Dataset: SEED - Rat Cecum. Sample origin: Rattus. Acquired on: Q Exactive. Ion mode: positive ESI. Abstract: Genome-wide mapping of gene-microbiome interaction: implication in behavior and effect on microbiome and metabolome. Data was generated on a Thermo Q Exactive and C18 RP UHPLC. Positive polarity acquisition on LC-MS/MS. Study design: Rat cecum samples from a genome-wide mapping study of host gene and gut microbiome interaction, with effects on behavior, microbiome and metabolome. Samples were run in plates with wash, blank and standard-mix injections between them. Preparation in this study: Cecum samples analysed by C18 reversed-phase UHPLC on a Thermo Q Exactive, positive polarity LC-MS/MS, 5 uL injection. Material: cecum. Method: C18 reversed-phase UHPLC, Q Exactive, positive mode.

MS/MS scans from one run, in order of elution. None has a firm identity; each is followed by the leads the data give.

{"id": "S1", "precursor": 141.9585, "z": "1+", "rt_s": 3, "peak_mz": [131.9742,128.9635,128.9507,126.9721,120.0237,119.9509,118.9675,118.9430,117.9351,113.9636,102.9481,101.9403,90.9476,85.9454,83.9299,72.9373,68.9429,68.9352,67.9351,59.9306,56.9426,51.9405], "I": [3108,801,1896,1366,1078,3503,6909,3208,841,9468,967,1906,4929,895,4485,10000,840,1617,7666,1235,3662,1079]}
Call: Reads as inorganic or metal-containing ion. Estimated probability 0.80.

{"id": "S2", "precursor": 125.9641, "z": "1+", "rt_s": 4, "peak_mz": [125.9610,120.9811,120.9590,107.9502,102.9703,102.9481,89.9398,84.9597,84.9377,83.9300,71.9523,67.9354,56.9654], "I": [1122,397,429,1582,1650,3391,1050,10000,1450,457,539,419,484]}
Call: Reads as inorganic or metal-containing ion. Estimated probability 0.80.

{"id": "S3", "precursor": 194.1174, "z": "1+", "rt_s": 5, "peak_mz": [194.1174,149.0599,136.0471,135.0439,111.9682,107.0493,71.9519,58.0656], "I": [10000,139,483,6436,196,192,177,2087], "label": ["C11H16NO2+ precursor","","","C8H7O2+ (C3H9N lost)","","","","C3H8N+"]}
Call: Tentatively (4-carboxyphenyl)methyl-trimethylazanium, C[N+](C)(C)Cc1ccc(C(=O)O)cc1 (C11H16NO2, [M]+). Estimated probability 0.58.
Chance of each structure for C11H16NO2 [M]+: (4-carboxyphenyl)methyl-trimethylazanium, C[N+](C)(C)Cc1ccc(C(=O)O)cc1 0.58; (3-carboxyphenyl)methyl-trimethylazanium, C[N+](C)(C)Cc1cccc(C(=O)O)c1 0.06; none of these 0.36

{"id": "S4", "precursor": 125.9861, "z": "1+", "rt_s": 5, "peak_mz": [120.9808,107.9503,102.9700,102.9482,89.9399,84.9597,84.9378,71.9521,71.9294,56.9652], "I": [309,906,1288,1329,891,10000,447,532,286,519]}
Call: Reads as inorganic or metal-containing ion. Estimated probability 0.80.

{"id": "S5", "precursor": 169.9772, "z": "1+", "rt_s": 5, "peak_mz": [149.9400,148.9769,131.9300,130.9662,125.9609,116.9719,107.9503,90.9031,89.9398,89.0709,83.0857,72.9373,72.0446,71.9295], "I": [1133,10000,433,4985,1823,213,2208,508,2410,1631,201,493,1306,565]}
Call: Reads as inorganic or metal-containing ion. Estimated probability 0.80.

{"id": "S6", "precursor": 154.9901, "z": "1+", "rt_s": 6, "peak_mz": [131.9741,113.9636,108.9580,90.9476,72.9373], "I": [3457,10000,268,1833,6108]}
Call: Reads as inorganic or metal-containing ion. Estimated probability 0.80.

{"id": "S7", "precursor": 146.1650, "z": "1+", "rt_s": 13, "peak_mz": [146.1649,129.1383,128.9506,123.9646,122.0192,112.1120,88.9685,84.0809,75.0918,72.0810,70.9579,58.0654,55.9348], "I": [1119,1533,3953,303,240,2622,700,275,1022,10000,264,516,556], "label": ["C7H20N3+ precursor","C7H17N2+ (NH3 lost)","","","","","","","C3H11N2+ (C4H9N lost)","C4H10N+ (*CCCCN)","","C3H8N+ (C4H12N2 lost)",""]}
Call: [M+H]+ of C7H19N3, probably spermidine, NCCCCNCCCN. Likely class: Organonitrogen compounds. Estimated probability 0.90.
Chance of each structure for C7H19N3 [M+H]+: spermidine, NCCCCNCCCN 0.90; none of these 0.10

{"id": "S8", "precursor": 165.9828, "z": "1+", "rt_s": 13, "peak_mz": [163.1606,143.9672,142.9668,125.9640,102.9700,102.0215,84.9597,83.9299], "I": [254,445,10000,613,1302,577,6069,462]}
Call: Reads as inorganic or metal-containing ion. Estimated probability 0.80.

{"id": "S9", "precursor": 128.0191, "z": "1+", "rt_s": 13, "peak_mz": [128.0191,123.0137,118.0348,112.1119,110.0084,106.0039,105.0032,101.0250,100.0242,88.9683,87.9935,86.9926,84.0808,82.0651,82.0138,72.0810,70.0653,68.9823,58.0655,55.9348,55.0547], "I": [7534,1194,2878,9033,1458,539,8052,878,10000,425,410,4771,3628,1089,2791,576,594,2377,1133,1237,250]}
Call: Likely magnesium adduct ion: MgC3H6NO3+. Estimated probability 0.86.

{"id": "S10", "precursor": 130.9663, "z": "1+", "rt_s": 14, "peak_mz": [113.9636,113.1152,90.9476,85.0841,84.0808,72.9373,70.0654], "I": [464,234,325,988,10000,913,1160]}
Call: Likely iron adduct ion: FeC2H5NO2+. Estimated probability 0.97.

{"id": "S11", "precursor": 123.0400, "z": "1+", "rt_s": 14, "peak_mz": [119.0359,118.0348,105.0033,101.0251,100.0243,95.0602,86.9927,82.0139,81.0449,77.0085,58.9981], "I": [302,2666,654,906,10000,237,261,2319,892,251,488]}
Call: Likely magnesium adduct ion: MgC4H7N2O+. Estimated probability 0.89.

{"id": "S12", "precursor": 203.2229, "z": "1+", "rt_s": 14, "peak_mz": [203.2230,198.0002,186.1683,185.1644,179.9905,158.1290,130.1420,130.0857,129.1384,116.0705,115.0945,114.0912,113.1153,112.1119,88.0869,84.0808,72.0809,71.0606,70.0653,58.0656], "I": [1318,201,215,750,710,466,504,504,9594,1174,373,2183,425,10000,815,1817,2756,223,1335,754], "label": ["C10H27N4+ precursor","","","","","","","","C7H17N2+ (*CCCCNCCCN)","","","","","","C3H10N3+","C5H10N+","C4H10N+","","C4H8N+","C3H8N+"]}
Call: [M+H]+ of C10H26N4, probably Spermine, NCCCNCCCCNCCCN. Estimated probability 0.85.
Chance of each structure for C10H26N4 [M+H]+: Spermine, NCCCNCCCCNCCCN 0.85; none of these 0.15

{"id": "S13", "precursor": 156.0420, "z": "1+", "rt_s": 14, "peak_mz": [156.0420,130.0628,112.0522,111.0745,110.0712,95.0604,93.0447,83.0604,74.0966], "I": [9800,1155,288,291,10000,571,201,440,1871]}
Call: Reads as inorganic or metal-containing ion. A better scan would help confirm this. Estimated probability 0.78.

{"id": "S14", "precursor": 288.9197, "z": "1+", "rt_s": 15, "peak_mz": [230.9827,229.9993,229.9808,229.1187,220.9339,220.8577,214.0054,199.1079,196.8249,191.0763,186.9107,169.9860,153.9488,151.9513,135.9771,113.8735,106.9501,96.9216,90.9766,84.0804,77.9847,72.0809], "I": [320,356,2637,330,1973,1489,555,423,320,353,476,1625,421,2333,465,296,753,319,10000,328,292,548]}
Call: Reads as inorganic or metal-containing ion. Estimated probability 0.80.

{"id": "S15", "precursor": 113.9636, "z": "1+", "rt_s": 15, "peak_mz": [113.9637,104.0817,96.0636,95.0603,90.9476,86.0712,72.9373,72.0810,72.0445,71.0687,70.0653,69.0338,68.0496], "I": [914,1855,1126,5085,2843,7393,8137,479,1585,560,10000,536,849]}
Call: Likely iron adduct ion: FeC2H4NO+. Estimated probability 0.95.

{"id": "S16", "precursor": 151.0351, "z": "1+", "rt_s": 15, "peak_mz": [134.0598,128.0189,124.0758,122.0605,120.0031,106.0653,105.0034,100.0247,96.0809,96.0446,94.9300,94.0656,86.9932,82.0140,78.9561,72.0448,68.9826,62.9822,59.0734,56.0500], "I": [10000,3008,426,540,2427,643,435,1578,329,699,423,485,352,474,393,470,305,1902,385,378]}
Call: Likely magnesium adduct ion: MgC5H7N2O2+. A better scan would help confirm this. Estimated probability 0.77.

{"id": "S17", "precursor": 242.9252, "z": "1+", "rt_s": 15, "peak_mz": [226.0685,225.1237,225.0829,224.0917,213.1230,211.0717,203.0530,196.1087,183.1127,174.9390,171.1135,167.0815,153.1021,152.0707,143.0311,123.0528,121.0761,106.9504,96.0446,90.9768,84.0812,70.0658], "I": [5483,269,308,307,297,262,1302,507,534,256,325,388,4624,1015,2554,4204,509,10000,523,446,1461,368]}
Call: Likely salt cluster ion: C3HO4F3Na2K+. A better scan would help confirm this. Estimated probability 0.91.

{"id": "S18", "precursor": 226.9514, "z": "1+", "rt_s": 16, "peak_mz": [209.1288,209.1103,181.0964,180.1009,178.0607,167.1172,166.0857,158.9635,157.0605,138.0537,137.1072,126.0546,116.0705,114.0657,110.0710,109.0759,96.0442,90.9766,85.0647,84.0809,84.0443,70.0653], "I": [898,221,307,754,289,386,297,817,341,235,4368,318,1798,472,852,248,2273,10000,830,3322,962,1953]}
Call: Likely salt cluster ion: C3HO4F3Na3+. A better scan would help confirm this. Estimated probability 0.95.

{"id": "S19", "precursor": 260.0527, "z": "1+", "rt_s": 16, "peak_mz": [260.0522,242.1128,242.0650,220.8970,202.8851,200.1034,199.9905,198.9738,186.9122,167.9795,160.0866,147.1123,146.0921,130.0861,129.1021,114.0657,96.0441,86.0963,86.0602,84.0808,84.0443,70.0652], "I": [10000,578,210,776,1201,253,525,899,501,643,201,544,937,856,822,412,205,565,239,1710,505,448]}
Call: Ion formula probably C11H11NNaO5+. This ion alone may not settle the call.

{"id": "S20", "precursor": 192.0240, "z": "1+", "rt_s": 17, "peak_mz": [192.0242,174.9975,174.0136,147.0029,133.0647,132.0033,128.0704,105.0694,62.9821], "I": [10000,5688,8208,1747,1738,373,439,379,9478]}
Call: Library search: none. No confident formula. Neutral losses: NH3 to 174.9975, H2O to 174.0136, CH3NO to 147.0029, C5H7NO3 to 62.9821.

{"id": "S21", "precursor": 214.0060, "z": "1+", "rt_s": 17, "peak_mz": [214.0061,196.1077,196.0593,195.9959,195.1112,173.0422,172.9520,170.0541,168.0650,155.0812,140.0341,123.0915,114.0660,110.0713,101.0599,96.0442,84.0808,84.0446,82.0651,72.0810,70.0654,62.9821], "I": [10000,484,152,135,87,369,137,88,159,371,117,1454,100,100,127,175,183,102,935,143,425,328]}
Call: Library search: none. No confident formula. By mass alone: 140.0341 C6H6NO3+.

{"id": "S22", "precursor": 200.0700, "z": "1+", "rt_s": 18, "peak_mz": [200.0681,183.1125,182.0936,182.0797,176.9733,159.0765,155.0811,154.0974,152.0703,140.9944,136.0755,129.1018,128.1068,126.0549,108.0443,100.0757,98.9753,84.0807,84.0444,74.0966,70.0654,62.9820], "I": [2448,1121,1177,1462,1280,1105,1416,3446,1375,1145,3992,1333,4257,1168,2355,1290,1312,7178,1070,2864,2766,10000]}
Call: Ion formula probably C12H10NO2+. This ion alone may not settle the call.
